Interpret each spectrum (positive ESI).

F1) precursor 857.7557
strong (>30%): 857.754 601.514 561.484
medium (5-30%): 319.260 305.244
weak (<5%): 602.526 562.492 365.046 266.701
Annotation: Tentative composition C55H101O6+. Eluted at 13.3 min.
Annotated peaks: 561.484 C36H65O4+ | 601.514 C39H69O4+ | 857.754 C55H101O6+ precursor

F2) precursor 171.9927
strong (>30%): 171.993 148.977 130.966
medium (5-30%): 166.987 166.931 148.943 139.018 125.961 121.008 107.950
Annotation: Reads as inorganic or metal-containing ion. Eluted at 14.9 min.

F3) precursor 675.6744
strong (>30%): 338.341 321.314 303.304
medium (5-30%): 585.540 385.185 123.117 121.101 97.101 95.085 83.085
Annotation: Tentative composition C44H87N2O2+. Eluted at 12.1 min.
Annotated peaks: 83.085 C6H11+ | 95.085 C7H11+ | 97.101 C7H13+ | 121.101 C9H13+ | 123.117 C9H15+ | 303.304 C22H39+ | 321.314 C22H41O+ | 338.341 C22H44NO+

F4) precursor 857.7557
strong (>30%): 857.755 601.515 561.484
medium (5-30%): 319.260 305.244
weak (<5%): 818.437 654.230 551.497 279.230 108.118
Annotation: Tentative composition C55H101O6+. Eluted at 13.8 min.
Annotated peaks: 279.230 C18H31O2+ | 561.484 C36H65O4+ | 601.515 C39H69O4+ | 857.755 C55H101O6+ precursor

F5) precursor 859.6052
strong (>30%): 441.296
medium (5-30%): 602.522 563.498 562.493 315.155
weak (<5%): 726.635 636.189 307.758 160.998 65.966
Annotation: Tentative composition C52H84NaO8+. Eluted at 11.8 min.
Annotated peaks: 315.155 C17H24NaO4+ | 441.296 C26H42NaO4+ | 563.498 C34H68NaO4+

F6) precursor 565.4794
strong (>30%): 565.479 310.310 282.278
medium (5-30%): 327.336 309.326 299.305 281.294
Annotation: Unassigned. Eluted at 12.7 min.

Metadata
Source given for the study: environmental samples
Instrument: Q Exactive
Material: deep seawater dissolved organic matter
Setting: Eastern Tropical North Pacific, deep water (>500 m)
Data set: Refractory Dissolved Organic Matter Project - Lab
